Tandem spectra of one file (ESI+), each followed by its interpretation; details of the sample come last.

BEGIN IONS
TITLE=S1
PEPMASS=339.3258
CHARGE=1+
55.055 27 C4H7+
57.070 100 C4H9+
67.055 21 C5H7+
69.070 73 C5H9+
71.086 86 C5H11+
81.070 57 C6H9+
83.086 69 C6H11+
85.101 60 C6H13+
93.070 24 C7H9+
95.085 54 C7H11+
97.065 23 C6H9O+
97.101 63 C7H13+
107.085 27 C8H11+
109.101 42 C8H13+
111.081 18 C7H11O+
111.117 28 C8H15+
121.101 38 C9H13+
123.117 23 C9H15+
125.096 21 C8H13O+
135.117 40 C10H15+
137.132 14 C10H17+
139.112 25 C9H15O+
149.133 34 C11H17+
153.127 20 C10H17O+
163.148 28 C12H19+
177.164 18 C13H21+
303.305 34 C22H39+ (loss of 2 H2O)
321.315 17 C22H41O+ (loss of H2O)
END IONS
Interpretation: Tentatively 8-hydroxydocosanoic acid, CCCCCCCCCCCCCCC(O)CCCCCCC(=O)O or a related isomer (C22H44O3, [M+H-H2O]+). Estimated probability 0.51. Retention time: 6.7 min.

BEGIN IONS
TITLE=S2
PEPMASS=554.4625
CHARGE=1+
55.055 2
57.070 21 C4H9+
69.070 3
71.086 25 C5H11+
73.065 7 C4H9O+
83.085 3
85.101 17 C6H13+
87.044 5 C4H7O2+
89.060 100
97.101 4 C7H13+
99.117 3
107.071 2
117.091 2
133.086 52
177.112 13
221.138 3
284.796 2
299.294 4 C19H39O2+
327.201 7 C14H31O8+
475.800 2
537.433 5
END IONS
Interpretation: Tentatively CCCCCCCCCCCCCCCOCCOCCOCCOCCOCCOCCOCCO or a related isomer (C29H60O8, [M+NH4]+). Estimated probability 0.65. Retention time: 6.7 min.
Candidates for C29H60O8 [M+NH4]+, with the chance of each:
  CCCCCCCCCCCCCCCOCCOCCOCCOCCOCCOCCOCCO (65%)
  none of these (35%)

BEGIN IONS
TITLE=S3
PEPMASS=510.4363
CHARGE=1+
55.055 2
57.070 23 C4H9+
69.070 2
71.086 23 C5H11+
73.065 6 C4H9O+
83.086 4 C6H11+
85.101 19 C6H13+
86.097 2
89.060 100
97.101 6 C7H13+
104.107 10
117.091 3
133.086 47
177.112 10
184.073 4
267.847 2
283.175 12 C12H27O7+
299.294 3
343.073 2
493.410 9 C27H57O7+ (loss of NH3)
END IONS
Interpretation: Tentatively CCCCCCCCCCCCCCCOCCOCCOCCOCCOCCOCCO or a related isomer (C27H56O7, [M+NH4]+). Estimated probability 0.52. Retention time: 6.7 min.
Candidates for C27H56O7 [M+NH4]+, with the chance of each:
  CCCCCCCCCCCCCCCOCCOCCOCCOCCOCCOCCO (34%)
  none of these (66%)

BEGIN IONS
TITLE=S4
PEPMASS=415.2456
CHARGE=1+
55.055 3 C4H7+
57.071 3 C4H9+
69.070 4 C5H9+
71.086 3 C5H11+
81.070 8 C6H9+
83.086 5 C6H11+
93.070 4 C7H9+
95.085 10 C7H11+
97.101 6 C7H13+
107.085 5 C8H11+
109.065 4 C7H9O+
109.102 11 C8H13+
119.085 5 C9H11+
121.101 4 C9H13+
123.117 4 C9H15+
125.096 3 C8H13O+
133.101 6 C10H13+
135.117 5 C10H15+
147.117 5 C11H15+
149.132 4 C11H17+
157.101 3 C12H13+
159.117 4 C12H15+
173.133 4 C13H17+
309.279 14
379.336 5
397.303 3
397.347 6
415.245 100 precursor
END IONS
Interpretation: Ion formula probably C23H36NaO5+. Estimated probability 0.59. Retention time: 6.8 min.

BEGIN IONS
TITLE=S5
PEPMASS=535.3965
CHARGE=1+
83.927 2
98.055 2
131.856 3
195.099 12 C9H16NaO3+
196.829 3
221.117 5 C13H17O3+
235.132 4 C14H19O3+
335.219 25 C18H32NaO4+
376.788 3
535.400 100 precursor
END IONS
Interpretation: C30H56NaO6+; most likely C30H56O6 as [M+Na]+. No structure assigned. Estimated probability 0.75. Retention time: 6.8 min.

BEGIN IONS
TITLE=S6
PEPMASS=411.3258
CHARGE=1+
57.070 15 C4H9+
67.055 10 C5H7+
69.070 48 C5H9+
71.086 10 C5H11+
81.070 40 C6H9+
83.086 18 C6H11+
95.085 51 C7H11+
107.086 16 C8H11+
109.101 29 C8H13+
121.101 18 C9H13+
123.117 19 C9H15+
133.101 12 C10H13+
135.117 16 C10H15+
137.133 47 C10H17+
145.101 10 C11H13+
147.117 18 C11H15+
149.133 14 C11H17+
159.117 12 C12H15+
161.132 14 C12H17+
163.148 12 C12H19+
173.096 73 C12H13O+
175.113 26 C12H15O+
191.107 100 C12H15O2+
191.180 11 C14H23+
201.163 10 C15H21+
215.143 14 C15H19O+
393.309 28
393.354 11
END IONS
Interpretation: C28H43O2+; most likely C28H42O2 as [M+H]+. No structure assigned. Estimated probability 0.82. Retention time: 6.8 min.
Candidates, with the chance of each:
  C=C(CCC(C)C1CCC2C3=C(CCC21C)C1(C)CCC(O)CC1=CC3=O)C(C)C as [M+H]+ (in silico) (12%)
  Ergosterol peroxide, CC(C)C(C)C=CC(C)C1CCC2C1(C)CCC1C23C=CC2(CC(O)CCC12C)OO3 as [M+H-H2O]+ (3%)
  none of these (85%)

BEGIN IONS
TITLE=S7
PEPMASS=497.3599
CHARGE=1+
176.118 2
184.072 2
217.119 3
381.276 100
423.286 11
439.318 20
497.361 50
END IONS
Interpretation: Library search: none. Tentative formulas, best first: C30H50NaO4+, score 0.39. Retention time: 6.8 min.

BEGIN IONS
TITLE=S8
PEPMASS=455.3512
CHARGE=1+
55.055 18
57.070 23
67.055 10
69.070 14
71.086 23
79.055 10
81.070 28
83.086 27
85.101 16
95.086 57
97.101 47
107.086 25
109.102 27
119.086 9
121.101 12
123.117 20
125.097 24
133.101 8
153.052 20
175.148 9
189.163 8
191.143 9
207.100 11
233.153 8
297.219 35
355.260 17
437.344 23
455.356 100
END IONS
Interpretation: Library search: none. No confident formula. By mass alone: 133.101 C10H13+, 125.097 C8H13O+, 123.117 C9H15+, 121.101 C9H13+, 119.086 C9H11+, 109.102 C8H13+, 107.086 C8H11+, 97.101 C7H13+, 95.086 C7H11+, 85.101 C6H13+, 83.086 C6H11+, 81.070 C6H9+, 79.055 C6H7+, 71.086 C5H11+, 69.070 C5H9+, 67.055 C5H7+, 57.070 C4H9+, 55.055 C4H7+. Retention time: 6.8 min.

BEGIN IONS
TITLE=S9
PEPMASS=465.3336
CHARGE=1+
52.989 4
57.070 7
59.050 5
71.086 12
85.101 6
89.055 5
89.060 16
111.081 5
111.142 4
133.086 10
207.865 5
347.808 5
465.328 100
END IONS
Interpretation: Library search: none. Tentative formulas, best first: C24H50O6P+, score 0.65. Top candidate: [M+H]+ of C24H49O6P. If C24H50O6P+: fragments: 111.081 C7H11O+, 85.101 C6H13+, 71.086 C5H11+, 59.050 C3H7O+, 57.070 C4H9+. Retention time: 6.9 min.

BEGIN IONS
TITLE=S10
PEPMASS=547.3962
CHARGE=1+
57.061 6
64.978 8
83.011 9 C2H4NaO2+
89.059 10
104.039 8
108.054 47
129.988 8
149.094 9 C8H14NaO+
191.141 27 C11H20NaO+
207.100 13 C10H16NaO3+
221.115 100 C11H18NaO3+
222.180 9
233.152 17 C13H22NaO2+
235.130 30 C12H20NaO3+
250.154 15
251.163 9 C13H24NaO3+
319.225 13 C18H32NaO3+
337.235 28 C18H34NaO4+
340.758 9
373.723 11
547.393 15 precursor
END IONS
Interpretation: Ion formula probably C31H56NaO6+. This ion alone may not settle the call. Estimated probability 0.72. Retention time: 7.0 min.

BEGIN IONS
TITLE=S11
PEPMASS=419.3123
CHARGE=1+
57.070 13 C4H9+
71.086 8 C5H11+
85.101 8 C6H13+
88.869 7
89.060 13
95.086 11 C7H11+
119.061 7
121.101 8 C9H13+
134.835 8
139.073 19 C6H12NaO2+
165.083 7
171.858 7
303.229 100 C18H32NaO2+
END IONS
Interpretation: C24H44NaO4+; most likely C24H44O4 as [M+Na]+. No structure assigned. Estimated probability 0.92. Retention time: 7.0 min.
Candidates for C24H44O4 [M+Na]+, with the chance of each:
  8-hexanoyloxyoctadec-9-enoic acid, CCCCCCCCC=CC(CCCCCCC(=O)O)OC(=O)CCCCC (30%)
  12-hexanoyloxyoctadec-9-enoic acid, CCCCCCC(CC=CCCCCCCCC(=O)O)OC(=O)CCCCC (10%)
  2-hexanoyloxyoctadec-9-enoic acid, CCCCCCCCC=CCCCCCCC(OC(=O)CCCCC)C(=O)O (4%)
  none of these (56%)

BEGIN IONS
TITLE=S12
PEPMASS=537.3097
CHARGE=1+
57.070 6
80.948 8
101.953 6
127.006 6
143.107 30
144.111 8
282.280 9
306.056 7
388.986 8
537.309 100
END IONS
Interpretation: Ion formula probably C31H47NaO4P+. This ion alone may not settle the call. Retention time: 7.1 min.

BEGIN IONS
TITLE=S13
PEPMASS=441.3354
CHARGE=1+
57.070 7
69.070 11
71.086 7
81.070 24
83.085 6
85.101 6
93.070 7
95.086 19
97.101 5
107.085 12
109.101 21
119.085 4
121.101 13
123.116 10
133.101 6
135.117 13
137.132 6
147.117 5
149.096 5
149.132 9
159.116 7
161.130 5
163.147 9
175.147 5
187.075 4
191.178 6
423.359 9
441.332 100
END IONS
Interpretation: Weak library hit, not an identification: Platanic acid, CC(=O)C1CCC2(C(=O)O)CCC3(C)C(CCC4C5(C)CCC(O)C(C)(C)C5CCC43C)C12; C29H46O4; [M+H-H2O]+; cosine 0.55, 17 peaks. Tentative formulas, best first: C29H45O3+, score 0.40. By mass alone: 149.132 C11H17+, 149.096 C10H13O+, 147.117 C11H15+, 135.117 C10H15+, 133.101 C10H13+, 121.101 C9H13+, 119.085 C9H11+, 109.101 C8H13+, 107.085 C8H11+, 97.101 C7H13+, 95.086 C7H11+, 93.070 C7H9+, 85.101 C6H13+, 83.085 C6H11+, 81.070 C6H9+, 71.086 C5H11+, 69.070 C5H9+, 57.070 C4H9+. Retention time: 7.2 min.

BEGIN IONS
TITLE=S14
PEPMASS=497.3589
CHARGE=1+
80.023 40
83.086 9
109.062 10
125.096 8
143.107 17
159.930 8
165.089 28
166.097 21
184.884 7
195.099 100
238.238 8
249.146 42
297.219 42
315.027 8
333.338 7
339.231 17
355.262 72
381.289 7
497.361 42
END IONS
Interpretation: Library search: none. Tentative formulas, best first: C30H50NaO4+, score 0.16. By mass alone: 143.107 C8H15O2+, 125.096 C8H13O+, 83.086 C6H11+. Retention time: 7.3 min.

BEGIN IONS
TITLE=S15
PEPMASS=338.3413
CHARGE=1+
55.055 16 C4H7+
57.070 40 C4H9+
67.055 13 C5H7+
69.070 53 C5H9+
71.086 30 C5H11+
81.070 35 C6H9+
83.086 61 C6H11+
85.101 18 C6H13+
93.070 13 C7H9+
95.086 36 C7H11+
97.065 14 C6H9O+
97.101 59 C7H13+
100.076 19 C5H10NO+
107.086 13 C8H11+
109.101 23 C8H13+
111.080 15 C7H11O+
111.117 28 C8H15+
114.091 17 C6H12NO+
121.101 26 C9H13+
123.117 12 C9H15+
125.096 12 C8H13O+
128.107 12 C7H14NO+
135.117 29 C10H15+
149.133 19 C11H17+
163.148 13 C12H19+
303.305 31 C22H39+ (loss of H2O + NH3)
321.315 32 C22H41O+ (loss of NH3)
338.342 100 precursor
END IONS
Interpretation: C22H44NO+; most likely C22H43NO as [M+H]+. No structure assigned. Estimated probability 0.96. Retention time: 7.3 min.

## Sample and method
Organism: Homo sapiens
Mass spectrometer: Q Exactive
Method: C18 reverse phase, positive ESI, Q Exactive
Clinical group: Staphylococcus aureus device infection
Material: skin swab
Treatment: bacteriophage therapy with antibiotics
Extract: ethanol-water (1:1)
Time: day 12
Study: Bacteriophage
